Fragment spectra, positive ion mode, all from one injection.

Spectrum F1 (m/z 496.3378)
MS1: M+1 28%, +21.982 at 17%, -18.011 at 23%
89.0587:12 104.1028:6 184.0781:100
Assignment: Ion formula C24H51NO7P+; adduct and structure open. This scan alone may not settle the call. Much of the strong signal is not assigned to this ion. RT 2.5 min.

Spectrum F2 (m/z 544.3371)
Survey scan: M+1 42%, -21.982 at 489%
86.0946:12 104.1042:100 146.9782:6 184.0704:25 184.0875:25 485.2623:86[C23H43NaO7P+ (C3H9N lost)] 485.2995:12 522.3130:6 526.3159:6 526.3448:12 544.3403:64[C26H52NNaO7P+ precursor]
Assignment: Ion formula C26H52NNaO7P+; adduct and structure open. RT 2.5 min.

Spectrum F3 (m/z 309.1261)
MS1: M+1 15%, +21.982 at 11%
59.0482:20[C3H7O+] 70.0633:20 91.0455:20 128.0537:100[C6H10NS+] 146.0596:20[C9H8NO+] 147.0207:20[C4H7N2O2S+] 148.1047:20 174.0470:40 174.0582:40[C7H12NO2S+] 206.0868:20 207.0987:20
Assignment: Tentatively benzylpenilloic acid, CC1(C)SC(CNC(=O)Cc2ccccc2)NC1C(=O)O (C15H20N2O3S, [M+H]+). RT 2.5 min.
Possible structures for C15H20N2O3S [M+H]+ (probability): 0.69 benzylpenilloic acid, CC1(C)SC(CNC(=O)Cc2ccccc2)NC1C(=O)O; 0.31 none of these

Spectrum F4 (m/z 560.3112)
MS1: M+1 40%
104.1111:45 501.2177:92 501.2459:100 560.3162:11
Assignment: Ion formula C26H52KNO7P+; adduct and structure open. This ion alone may not settle the call. Much of the strong signal is not assigned to this ion. RT 2.5 min.

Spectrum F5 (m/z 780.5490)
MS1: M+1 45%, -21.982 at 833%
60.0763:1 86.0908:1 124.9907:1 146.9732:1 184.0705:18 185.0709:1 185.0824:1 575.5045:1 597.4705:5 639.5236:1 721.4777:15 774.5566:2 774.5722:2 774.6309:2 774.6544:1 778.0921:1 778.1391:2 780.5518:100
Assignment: Best ion formula, uncertain: C44H79NO8P+. RT 2.4 min.

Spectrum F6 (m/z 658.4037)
89.0601:50 177.1084:100 459.2624:100 459.3015:100 475.3281:100 599.3027:50 599.3303:100[C29H53NaO9P+ (C3H9N lost)]
Assignment: Ion formula C32H62NNaO9P+; adduct and structure open. Class: Glycerophospholipids. This ion alone may not settle the call. The spectrum may be mixed. RT 2.4 min.

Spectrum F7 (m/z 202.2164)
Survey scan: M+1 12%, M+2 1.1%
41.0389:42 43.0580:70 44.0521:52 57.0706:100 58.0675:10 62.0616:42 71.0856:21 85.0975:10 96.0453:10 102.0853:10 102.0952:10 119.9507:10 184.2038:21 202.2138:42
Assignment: Ion formula C12H28NO+; adduct and structure open. This scan alone may not settle the call. RT 2.5 min.

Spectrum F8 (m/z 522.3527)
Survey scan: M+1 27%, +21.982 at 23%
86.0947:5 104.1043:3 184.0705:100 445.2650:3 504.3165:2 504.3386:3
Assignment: Ion formula C26H53NO7P+; adduct and structure open. This scan alone may not settle the call. RT 2.3 min.

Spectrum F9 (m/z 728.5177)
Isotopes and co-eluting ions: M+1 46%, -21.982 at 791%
86.0960:3[C5H12N+] 146.9817:3[C2H5NaO4P+] 184.0724:26 339.2754:11 339.3116:6 365.2898:3 390.2693:6 523.4832:6 545.4429:6 545.4692:6 545.4922:3 587.4930:6 587.5339:6[C37H72NaO3+] 669.4315:20 669.4788:17 710.5056:3[C38H74NNaO7P+ (H2O lost)] 726.4684:3 728.5114:100[C38H76NNaO8P+ precursor]
Assignment: Best ion formula, uncertain: C38H76NNaO8P+. This ion alone may not settle the call. RT 2.4 min.

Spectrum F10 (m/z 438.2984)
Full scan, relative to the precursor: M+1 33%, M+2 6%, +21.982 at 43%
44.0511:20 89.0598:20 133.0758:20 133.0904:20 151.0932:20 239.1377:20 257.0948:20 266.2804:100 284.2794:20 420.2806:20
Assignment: Best ion formula, uncertain: C21H45NO6P+. This scan alone may not settle the call. RT 2.5 min.

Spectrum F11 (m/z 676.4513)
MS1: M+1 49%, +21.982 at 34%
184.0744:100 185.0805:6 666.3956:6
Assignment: Ion C35H67NO9P+, likely [M+H]+ of C35H66NO9P; structure open. This scan alone may not settle the call. RT 2.4 min.

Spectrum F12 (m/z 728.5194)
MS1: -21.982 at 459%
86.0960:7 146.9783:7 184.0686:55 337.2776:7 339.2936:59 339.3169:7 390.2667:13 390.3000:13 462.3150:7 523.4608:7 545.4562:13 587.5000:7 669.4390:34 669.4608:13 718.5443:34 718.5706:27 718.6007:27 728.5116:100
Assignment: Neutral losses: C2H8NO4P to 587.5000. Small ions: 86.0960 C5H12N+. RT 2.4 min.

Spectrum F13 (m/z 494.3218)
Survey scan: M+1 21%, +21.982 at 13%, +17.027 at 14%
86.0972:13[C5H12N+] 124.9906:13 184.0646:100
Assignment: Tentatively the lipid LPC 16:1 (C24H48NO7P, [M+H]+). RT 2.5 min.

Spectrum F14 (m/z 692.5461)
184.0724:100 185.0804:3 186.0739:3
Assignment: Ion formula C38H77NO7P+; adduct and structure open. The selected precursor is its M+2 isotope peak. RT 2.5 min.

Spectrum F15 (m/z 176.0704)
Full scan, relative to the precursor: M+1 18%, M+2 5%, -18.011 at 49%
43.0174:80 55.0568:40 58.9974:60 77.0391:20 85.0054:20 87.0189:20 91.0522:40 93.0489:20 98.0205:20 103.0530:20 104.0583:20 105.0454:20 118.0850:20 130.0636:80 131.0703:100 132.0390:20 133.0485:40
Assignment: Best ion formula, uncertain: C10H10NO2+. May be an in-source fragment. Much of the strong signal is not assigned to this ion. RT 2.5 min.

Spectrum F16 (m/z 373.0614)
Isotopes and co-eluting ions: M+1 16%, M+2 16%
60.0838:67 73.0478:67 85.0221:33 148.0445:33 148.0548:33 223.0986:100 241.1083:33[C13H18KN2+] 268.9885:33 272.1088:33
Assignment: Likely Penicillin G, CC1(C)SC2C(NC(=O)Cc3ccccc3)C(=O)N2C1C(=O)O or a close isomer (C16H18N2O4S, [M+K]+). This ion alone may not settle the call. RT 2.5 min.

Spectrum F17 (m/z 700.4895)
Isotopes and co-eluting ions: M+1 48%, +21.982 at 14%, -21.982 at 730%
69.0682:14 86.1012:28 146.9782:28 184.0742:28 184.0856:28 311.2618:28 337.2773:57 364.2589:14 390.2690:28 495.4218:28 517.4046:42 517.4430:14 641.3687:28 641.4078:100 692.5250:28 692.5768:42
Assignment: Ion formula C36H72NNaO8P+; adduct and structure open. This ion alone may not settle the call. RT 2.5 min.

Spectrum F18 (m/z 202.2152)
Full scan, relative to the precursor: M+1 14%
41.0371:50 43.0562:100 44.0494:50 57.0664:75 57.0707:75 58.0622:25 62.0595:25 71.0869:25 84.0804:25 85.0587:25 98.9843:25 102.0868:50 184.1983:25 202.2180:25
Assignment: Best ion formula, uncertain: C12H28NO+. Much of the strong signal is not assigned to this ion. RT 2.4 min.

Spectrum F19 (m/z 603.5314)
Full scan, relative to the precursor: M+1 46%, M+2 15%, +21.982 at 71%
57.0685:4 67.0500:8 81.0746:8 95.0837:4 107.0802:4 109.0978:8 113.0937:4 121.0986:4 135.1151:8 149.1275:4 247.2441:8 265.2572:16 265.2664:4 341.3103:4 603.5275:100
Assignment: Ion formula C39H71O4+; adduct and structure open. This scan alone may not settle the call. RT 2.4 min.

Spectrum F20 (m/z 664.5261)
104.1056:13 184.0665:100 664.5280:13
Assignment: Best ion formula, uncertain: C36H75NO7P+. This scan alone may not settle the call. The spectrum may be mixed. RT 2.5 min.

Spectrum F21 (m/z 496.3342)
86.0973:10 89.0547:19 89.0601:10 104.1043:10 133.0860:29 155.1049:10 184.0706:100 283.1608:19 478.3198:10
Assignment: Best ion formula, uncertain: C24H51NO7P+. This scan alone may not settle the call. RT 2.4 min.

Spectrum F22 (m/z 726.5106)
86.0973:4[C5H12N+] 146.9834:8[C4H4O4P+] 184.0610:4[C8H10NO4+] 337.2491:4 337.2698:8 361.2750:8[C23H37O3+] 363.2783:8 363.3131:4 364.2538:8 543.4494:13 543.4821:13 585.5056:8 585.5396:8 631.5986:13 667.4333:27[C35H65NaO8P+ (C3H9N lost)] 667.4769:21 667.5277:8 726.5063:100[C38H74NNaO8P+ precursor]
Assignment: Tentatively the lipid PC 30:1 (C38H74NO8P, [M+Na]+). This scan alone may not settle the call. RT 2.4 min.

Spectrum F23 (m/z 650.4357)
98.9759:4 184.0725:100[C5H15NO4P+] 265.2436:4 496.3204:4
Assignment: Tentatively the lipid PC 25:1;O (C33H64NO9P, [M+H]+). This scan alone may not settle the call. RT 2.4 min.

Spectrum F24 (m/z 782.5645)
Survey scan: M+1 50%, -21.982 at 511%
86.0934:1 184.0705:20 577.5120:1 599.4919:2 723.4872:7[C39H73NaO8P+ (C3H9N lost)] 723.5552:1 780.1082:1 780.1435:1 780.1710:1 782.5749:100
Assignment: Best ion formula, uncertain: C42H82NNaO8P+. RT 2.4 min.

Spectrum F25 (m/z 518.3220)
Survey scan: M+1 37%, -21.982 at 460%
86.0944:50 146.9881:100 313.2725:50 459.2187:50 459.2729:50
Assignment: Best ion formula, uncertain: C24H50NNaO7P+. This scan alone may not settle the call. RT 2.5 min.

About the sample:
Species: Homo sapiens
Instrument: ABI Sciex 6600 TripleTOF
This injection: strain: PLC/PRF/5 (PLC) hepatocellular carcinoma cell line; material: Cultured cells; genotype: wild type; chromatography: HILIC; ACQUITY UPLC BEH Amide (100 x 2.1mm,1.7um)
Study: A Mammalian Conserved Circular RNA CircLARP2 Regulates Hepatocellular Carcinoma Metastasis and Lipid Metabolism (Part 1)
